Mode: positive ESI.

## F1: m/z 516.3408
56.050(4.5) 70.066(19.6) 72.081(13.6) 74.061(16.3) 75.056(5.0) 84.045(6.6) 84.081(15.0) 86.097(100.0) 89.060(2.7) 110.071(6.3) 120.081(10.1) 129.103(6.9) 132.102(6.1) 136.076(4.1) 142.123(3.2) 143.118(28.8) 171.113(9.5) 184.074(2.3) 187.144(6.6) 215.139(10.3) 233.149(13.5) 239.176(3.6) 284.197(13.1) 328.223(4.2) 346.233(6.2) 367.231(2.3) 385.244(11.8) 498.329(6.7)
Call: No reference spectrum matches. Tentative formulas, best first: C29H46N3O5+ 0.38. Small ions: 129.103 C6H13N2O+, 120.081 C8H10N+, 110.071 C5H8N3+, 86.097 C5H12N+, 84.081 C5H10N+, 84.045 C4H6NO+, 75.056 C2H7N2O+, 74.061 C3H8NO+, 72.081 C4H10N+, 70.066 C4H8N+. Observed at 2.4 min.

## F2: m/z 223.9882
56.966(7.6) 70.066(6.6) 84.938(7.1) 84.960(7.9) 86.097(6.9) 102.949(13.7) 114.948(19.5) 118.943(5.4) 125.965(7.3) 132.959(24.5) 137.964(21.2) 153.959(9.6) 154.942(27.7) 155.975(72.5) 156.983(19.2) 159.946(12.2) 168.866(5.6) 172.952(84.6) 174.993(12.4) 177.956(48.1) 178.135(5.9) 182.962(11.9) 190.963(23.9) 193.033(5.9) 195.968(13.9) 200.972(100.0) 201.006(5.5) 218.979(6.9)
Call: Reads as inorganic or metal-containing ion. (p = 0.80). Observed at 1.7 min.

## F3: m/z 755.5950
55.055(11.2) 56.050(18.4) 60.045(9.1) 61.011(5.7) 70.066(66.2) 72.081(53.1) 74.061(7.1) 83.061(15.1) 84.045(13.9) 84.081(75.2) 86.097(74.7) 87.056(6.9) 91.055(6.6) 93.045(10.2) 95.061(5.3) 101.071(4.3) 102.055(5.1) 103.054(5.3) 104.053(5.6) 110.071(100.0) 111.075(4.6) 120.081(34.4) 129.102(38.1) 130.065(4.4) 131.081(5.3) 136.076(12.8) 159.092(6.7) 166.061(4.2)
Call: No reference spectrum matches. Formula: undetermined. Small ions: 159.092 C10H11N2+, 131.081 C5H11N2O2+, 120.081 C8H10N+, 110.071 C5H8N3+, 103.054 C8H7+, 102.055 C4H8NO2+, 95.061 C5H7N2+, 93.045 C5H5N2+, 91.055 C7H7+, 87.056 C3H7N2O+, 86.097 C5H12N+, 84.081 C5H10N+, 84.045 C4H6NO+, 83.061 C4H7N2+, 74.061 C3H8NO+, 72.081 C4H10N+, 70.066 C4H8N+, 60.045 C2H6NO+, 56.050 C3H6N+, 55.055 C4H7+. Observed at 2.5 min.

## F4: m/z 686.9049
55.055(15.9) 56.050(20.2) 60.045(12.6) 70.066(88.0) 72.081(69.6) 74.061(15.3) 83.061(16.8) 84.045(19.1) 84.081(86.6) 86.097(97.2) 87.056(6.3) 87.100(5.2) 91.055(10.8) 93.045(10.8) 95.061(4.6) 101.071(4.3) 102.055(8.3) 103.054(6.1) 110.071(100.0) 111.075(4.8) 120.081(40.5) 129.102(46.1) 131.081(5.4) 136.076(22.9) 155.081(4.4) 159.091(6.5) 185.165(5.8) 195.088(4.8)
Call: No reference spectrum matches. Formula: undetermined. Small ions: 159.091 C10H11N2+, 131.081 C5H11N2O2+, 120.081 C8H10N+, 110.071 C5H8N3+, 103.054 C8H7+, 102.055 C4H8NO2+, 93.045 C5H5N2+, 91.055 C7H7+, 87.056 C3H7N2O+, 86.097 C5H12N+, 84.081 C5H10N+, 84.045 C4H6NO+, 83.061 C4H7N2+, 74.061 C3H8NO+, 72.081 C4H10N+, 70.066 C4H8N+, 60.045 C2H6NO+, 56.050 C3H6N+, 55.055 C4H7+. Observed at 2.5 min.

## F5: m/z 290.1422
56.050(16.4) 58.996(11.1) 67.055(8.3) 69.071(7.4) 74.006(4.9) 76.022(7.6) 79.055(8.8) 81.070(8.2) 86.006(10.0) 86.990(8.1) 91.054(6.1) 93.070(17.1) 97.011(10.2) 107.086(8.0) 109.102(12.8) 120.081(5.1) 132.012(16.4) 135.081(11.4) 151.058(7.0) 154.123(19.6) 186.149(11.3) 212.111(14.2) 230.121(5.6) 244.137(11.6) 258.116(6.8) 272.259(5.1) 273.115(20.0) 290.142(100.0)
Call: C13H24NO4S+; most likely C13H23NO4S as [M+H]+. No structure assigned. Class: Carboxylic acids and derivatives. (p = 0.97). Observed at 2.4 min.
Structure candidates for C13H23NO4S [M+H]+, most likely first: 0.19 COC(=O)CCCCCCCC1NC(C(=O)O)CS1 (in silico); 0.81 none of these
Assigned peaks: m/z 56.050 C3H6N+; m/z 58.996 C2H3S+; m/z 67.055 C5H7+; m/z 69.071 C5H9+; m/z 74.006 C2H4NS+; m/z 76.022 C2H6NS+; m/z 79.055 C6H7+; m/z 81.070 C6H9+; m/z 86.006 C3H4NS+; m/z 86.990 C3H3OS+; m/z 91.054 C7H7+; m/z 93.070 C7H9+; m/z 97.011 C5H5S+; m/z 107.086 C8H11+; m/z 109.102 C8H13+; m/z 120.081 C8H10N+; m/z 132.012 C4H6NO2S+; m/z 135.081 C9H11O+; m/z 151.058 C9H11S+; m/z 154.123 C9H16NO+; m/z 186.149 C10H20NO2+; m/z 212.111 C11H18NOS+ (loss of C2H6O3); m/z 230.121 C11H20NO2S+ (loss of C2H4O2); m/z 244.137 C12H22NO2S+ (loss of CH2O2); m/z 258.116 C12H20NO3S+ (loss of CH4O); m/z 290.142 C13H24NO4S+ precursor

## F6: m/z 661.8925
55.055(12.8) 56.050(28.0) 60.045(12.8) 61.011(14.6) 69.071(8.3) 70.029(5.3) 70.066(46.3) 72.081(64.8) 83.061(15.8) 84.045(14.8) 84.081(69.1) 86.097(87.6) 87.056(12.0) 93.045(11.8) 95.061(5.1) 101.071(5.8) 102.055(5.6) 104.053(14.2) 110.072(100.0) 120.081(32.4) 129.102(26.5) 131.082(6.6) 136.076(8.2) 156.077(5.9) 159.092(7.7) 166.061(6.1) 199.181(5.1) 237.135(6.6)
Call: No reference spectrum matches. Formula: undetermined. Small ions: 159.092 C10H11N2+, 156.077 C6H10N3O2+, 131.082 C5H11N2O2+, 120.081 C8H10N+, 110.072 C5H8N3+, 102.055 C4H8NO2+, 101.071 C4H9N2O+, 95.061 C5H7N2+, 93.045 C5H5N2+, 87.056 C3H7N2O+, 86.097 C5H12N+, 84.081 C5H10N+, 84.045 C4H6NO+, 83.061 C4H7N2+, 72.081 C4H10N+, 70.066 C4H8N+, 70.029 C3H4NO+, 69.071 C5H9+, 60.045 C2H6NO+, 56.050 C3H6N+, 55.055 C4H7+. Observed at 2.5 min.

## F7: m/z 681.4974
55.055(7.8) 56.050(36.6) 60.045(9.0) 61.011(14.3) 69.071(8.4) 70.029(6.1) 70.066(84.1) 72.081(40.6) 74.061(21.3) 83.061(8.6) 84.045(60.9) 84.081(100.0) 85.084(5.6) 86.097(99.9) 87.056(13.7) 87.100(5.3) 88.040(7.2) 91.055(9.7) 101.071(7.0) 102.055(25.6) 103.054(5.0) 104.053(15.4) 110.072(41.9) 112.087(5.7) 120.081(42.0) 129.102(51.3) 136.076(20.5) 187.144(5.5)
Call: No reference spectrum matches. Tentative formulas, best first: C45H65N2O3+ 0.13. Small ions: 120.081 C8H10N+, 112.087 C5H10N3+, 110.072 C5H8N3+, 102.055 C4H8NO2+, 101.071 C4H9N2O+, 91.055 C7H7+, 88.040 C3H6NO2+, 87.056 C3H7N2O+, 86.097 C5H12N+, 84.081 C5H10N+, 84.045 C4H6NO+, 83.061 C4H7N2+, 74.061 C3H8NO+, 72.081 C4H10N+, 70.066 C4H8N+, 70.029 C3H4NO+, 69.071 C5H9+, 60.045 C2H6NO+, 56.050 C3H6N+, 55.055 C4H7+. Observed at 2.4 min.

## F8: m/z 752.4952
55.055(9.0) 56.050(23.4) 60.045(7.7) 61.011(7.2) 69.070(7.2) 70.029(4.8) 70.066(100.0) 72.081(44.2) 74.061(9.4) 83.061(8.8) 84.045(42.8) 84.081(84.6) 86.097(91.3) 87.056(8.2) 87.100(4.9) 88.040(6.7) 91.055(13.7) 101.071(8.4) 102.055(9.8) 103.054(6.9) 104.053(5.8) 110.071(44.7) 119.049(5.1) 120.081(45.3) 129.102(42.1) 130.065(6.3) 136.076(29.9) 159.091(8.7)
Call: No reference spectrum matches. Formula: undetermined. Small ions: 159.091 C10H11N2+, 130.065 C9H8N+, 120.081 C8H10N+, 110.071 C5H8N3+, 103.054 C8H7+, 102.055 C4H8NO2+, 101.071 C4H9N2O+, 91.055 C7H7+, 88.040 C3H6NO2+, 87.056 C3H7N2O+, 86.097 C5H12N+, 84.081 C5H10N+, 84.045 C4H6NO+, 83.061 C4H7N2+, 74.061 C3H8NO+, 72.081 C4H10N+, 70.066 C4H8N+, 69.070 C5H9+, 60.045 C2H6NO+, 56.050 C3H6N+, 55.055 C4H7+. Observed at 2.5 min.

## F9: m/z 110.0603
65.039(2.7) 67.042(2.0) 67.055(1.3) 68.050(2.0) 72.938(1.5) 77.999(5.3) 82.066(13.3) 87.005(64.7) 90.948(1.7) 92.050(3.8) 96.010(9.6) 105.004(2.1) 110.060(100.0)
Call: Ion formula probably C6H8NO+. Observed at 1.8 min.

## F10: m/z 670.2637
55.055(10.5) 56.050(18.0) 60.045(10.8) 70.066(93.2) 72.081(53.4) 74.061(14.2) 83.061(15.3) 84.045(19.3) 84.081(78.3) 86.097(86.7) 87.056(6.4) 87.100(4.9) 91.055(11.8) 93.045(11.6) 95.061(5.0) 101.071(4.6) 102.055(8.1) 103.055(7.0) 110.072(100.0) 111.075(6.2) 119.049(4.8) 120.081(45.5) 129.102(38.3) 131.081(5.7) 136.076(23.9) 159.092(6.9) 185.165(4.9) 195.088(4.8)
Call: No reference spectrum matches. Tentative formulas, best first: C26H44N3O17+ 0.36. Small ions: 159.092 C10H11N2+, 131.081 C5H11N2O2+, 120.081 C8H10N+, 110.072 C5H8N3+, 103.055 C8H7+, 102.055 C4H8NO2+, 93.045 C5H5N2+, 91.055 C7H7+, 87.056 C3H7N2O+, 86.097 C5H12N+, 84.081 C5H10N+, 84.045 C4H6NO+, 83.061 C4H7N2+, 74.061 C3H8NO+, 72.081 C4H10N+, 70.066 C4H8N+, 60.045 C2H6NO+, 56.050 C3H6N+, 55.055 C4H7+. Observed at 2.4 min.

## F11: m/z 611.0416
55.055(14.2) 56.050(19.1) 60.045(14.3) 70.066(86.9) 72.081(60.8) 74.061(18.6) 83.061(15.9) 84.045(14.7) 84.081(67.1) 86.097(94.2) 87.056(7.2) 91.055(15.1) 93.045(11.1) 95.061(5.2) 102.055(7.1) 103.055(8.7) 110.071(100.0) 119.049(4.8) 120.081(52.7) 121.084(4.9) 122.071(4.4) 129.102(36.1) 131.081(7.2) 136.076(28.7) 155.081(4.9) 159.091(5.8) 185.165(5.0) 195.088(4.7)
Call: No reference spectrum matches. Formula: undetermined. Small ions: 159.091 C10H11N2+, 131.081 C5H11N2O2+, 120.081 C8H10N+, 110.071 C5H8N3+, 103.055 C8H7+, 102.055 C4H8NO2+, 95.061 C5H7N2+, 93.045 C5H5N2+, 91.055 C7H7+, 87.056 C3H7N2O+, 86.097 C5H12N+, 84.081 C5H10N+, 84.045 C4H6NO+, 83.061 C4H7N2+, 74.061 C3H8NO+, 72.081 C4H10N+, 70.066 C4H8N+, 60.045 C2H6NO+, 56.050 C3H6N+, 55.055 C4H7+. Observed at 2.4 min.

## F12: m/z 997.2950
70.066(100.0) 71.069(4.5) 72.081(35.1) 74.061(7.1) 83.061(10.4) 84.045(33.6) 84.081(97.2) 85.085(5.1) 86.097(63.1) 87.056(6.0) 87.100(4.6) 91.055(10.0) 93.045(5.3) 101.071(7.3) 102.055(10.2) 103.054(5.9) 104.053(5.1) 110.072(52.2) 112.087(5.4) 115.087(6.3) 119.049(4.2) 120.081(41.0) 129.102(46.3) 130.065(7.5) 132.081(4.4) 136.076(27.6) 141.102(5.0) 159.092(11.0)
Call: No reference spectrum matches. Formula: undetermined. Small ions: 159.092 C10H11N2+, 130.065 C9H8N+, 120.081 C8H10N+, 115.087 C5H11N2O+, 112.087 C5H10N3+, 110.072 C5H8N3+, 103.054 C8H7+, 102.055 C4H8NO2+, 101.071 C4H9N2O+, 93.045 C5H5N2+, 91.055 C7H7+, 87.056 C3H7N2O+, 86.097 C5H12N+, 84.081 C5H10N+, 84.045 C4H6NO+, 83.061 C4H7N2+, 74.061 C3H8NO+, 72.081 C4H10N+, 70.066 C4H8N+. Observed at 2.4 min.

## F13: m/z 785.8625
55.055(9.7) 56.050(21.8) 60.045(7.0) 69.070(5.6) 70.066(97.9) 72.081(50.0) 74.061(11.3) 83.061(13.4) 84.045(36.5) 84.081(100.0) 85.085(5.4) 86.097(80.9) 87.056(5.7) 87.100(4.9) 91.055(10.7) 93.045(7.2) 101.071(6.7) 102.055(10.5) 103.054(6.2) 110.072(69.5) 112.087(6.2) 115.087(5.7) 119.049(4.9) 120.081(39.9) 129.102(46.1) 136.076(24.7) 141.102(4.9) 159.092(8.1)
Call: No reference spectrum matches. Formula: undetermined. Small ions: 159.092 C10H11N2+, 120.081 C8H10N+, 115.087 C5H11N2O+, 112.087 C5H10N3+, 110.072 C5H8N3+, 103.054 C8H7+, 102.055 C4H8NO2+, 101.071 C4H9N2O+, 93.045 C5H5N2+, 91.055 C7H7+, 87.056 C3H7N2O+, 86.097 C5H12N+, 84.081 C5H10N+, 84.045 C4H6NO+, 83.061 C4H7N2+, 74.061 C3H8NO+, 72.081 C4H10N+, 70.066 C4H8N+, 69.070 C5H9+, 60.045 C2H6NO+, 56.050 C3H6N+, 55.055 C4H7+. Observed at 2.4 min.

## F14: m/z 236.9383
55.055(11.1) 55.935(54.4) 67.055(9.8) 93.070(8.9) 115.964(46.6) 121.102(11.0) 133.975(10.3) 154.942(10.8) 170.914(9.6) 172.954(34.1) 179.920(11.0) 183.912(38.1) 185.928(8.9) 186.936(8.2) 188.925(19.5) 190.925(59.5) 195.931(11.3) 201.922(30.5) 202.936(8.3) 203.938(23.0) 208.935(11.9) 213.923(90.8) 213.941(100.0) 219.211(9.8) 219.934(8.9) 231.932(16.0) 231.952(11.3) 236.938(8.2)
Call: Reads as inorganic or metal-containing ion. (p = 0.80). Observed at 1.7 min.

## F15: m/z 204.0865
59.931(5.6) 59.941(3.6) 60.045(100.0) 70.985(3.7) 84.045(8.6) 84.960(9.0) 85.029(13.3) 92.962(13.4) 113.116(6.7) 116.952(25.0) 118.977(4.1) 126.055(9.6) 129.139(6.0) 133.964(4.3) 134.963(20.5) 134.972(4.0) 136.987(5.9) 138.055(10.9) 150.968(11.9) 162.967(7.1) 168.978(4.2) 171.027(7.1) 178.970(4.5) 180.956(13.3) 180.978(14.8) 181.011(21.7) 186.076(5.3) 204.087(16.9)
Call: Composition C8H14NO5+; not identified further. This scan alone may not settle the call. (p = 0.95). Observed at 1.7 min.
Assigned peaks: m/z 60.045 C2H6NO+; m/z 84.045 C4H6NO+; m/z 85.029 C4H5O2+; m/z 126.055 C6H8NO2+ (loss of C2H6O3); m/z 138.055 C7H8NO2+ (loss of CH6O3); m/z 186.076 C8H12NO4+ (loss of H2O); m/z 204.087 C8H14NO5+ precursor

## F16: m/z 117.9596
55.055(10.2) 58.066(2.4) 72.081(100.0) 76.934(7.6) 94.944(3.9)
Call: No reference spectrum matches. Formula: undetermined. Observed at 1.6 min.

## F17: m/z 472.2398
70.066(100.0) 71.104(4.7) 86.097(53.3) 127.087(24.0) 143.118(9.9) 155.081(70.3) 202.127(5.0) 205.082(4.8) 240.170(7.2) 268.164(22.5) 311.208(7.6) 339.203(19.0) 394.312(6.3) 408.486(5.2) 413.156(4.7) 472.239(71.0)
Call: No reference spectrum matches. Formula: undetermined. Small ions: 86.097 C5H12N+, 70.066 C4H8N+. Observed at 1.8 min.

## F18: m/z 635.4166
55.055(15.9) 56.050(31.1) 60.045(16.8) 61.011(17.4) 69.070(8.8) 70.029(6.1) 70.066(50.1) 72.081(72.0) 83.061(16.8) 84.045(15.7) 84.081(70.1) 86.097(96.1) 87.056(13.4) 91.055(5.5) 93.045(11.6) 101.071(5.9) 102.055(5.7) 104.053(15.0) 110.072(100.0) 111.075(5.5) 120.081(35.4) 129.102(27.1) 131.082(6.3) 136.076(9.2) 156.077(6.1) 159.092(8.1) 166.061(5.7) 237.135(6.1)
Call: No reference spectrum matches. Formula: undetermined. Small ions: 159.092 C10H11N2+, 156.077 C6H10N3O2+, 131.082 C5H11N2O2+, 120.081 C8H10N+, 110.072 C5H8N3+, 102.055 C4H8NO2+, 101.071 C4H9N2O+, 93.045 C5H5N2+, 91.055 C7H7+, 87.056 C3H7N2O+, 86.097 C5H12N+, 84.081 C5H10N+, 84.045 C4H6NO+, 83.061 C4H7N2+, 72.081 C4H10N+, 70.066 C4H8N+, 70.029 C3H4NO+, 69.070 C5H9+, 60.045 C2H6NO+, 56.050 C3H6N+, 55.055 C4H7+. Observed at 2.5 min.

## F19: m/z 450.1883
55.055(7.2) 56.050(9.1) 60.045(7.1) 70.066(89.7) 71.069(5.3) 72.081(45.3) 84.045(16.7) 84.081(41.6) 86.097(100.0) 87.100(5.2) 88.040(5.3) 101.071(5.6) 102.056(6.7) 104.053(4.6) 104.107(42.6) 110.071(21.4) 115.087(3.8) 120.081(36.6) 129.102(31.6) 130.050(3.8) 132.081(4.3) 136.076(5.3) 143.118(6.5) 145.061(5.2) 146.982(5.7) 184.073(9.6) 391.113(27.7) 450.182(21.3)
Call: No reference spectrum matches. Formula: undetermined. Small ions: 145.061 C5H9N2O3+, 143.118 C7H15N2O+, 120.081 C8H10N+, 110.071 C5H8N3+, 104.107 C5H14NO+, 102.056 C4H8NO2+, 101.071 C4H9N2O+, 88.040 C3H6NO2+, 86.097 C5H12N+, 84.081 C5H10N+, 84.045 C4H6NO+, 72.081 C4H10N+, 70.066 C4H8N+, 60.045 C2H6NO+, 56.050 C3H6N+, 55.055 C4H7+. Observed at 2.3 min.

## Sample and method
Acquired on: Q Exactive Plus
Sample: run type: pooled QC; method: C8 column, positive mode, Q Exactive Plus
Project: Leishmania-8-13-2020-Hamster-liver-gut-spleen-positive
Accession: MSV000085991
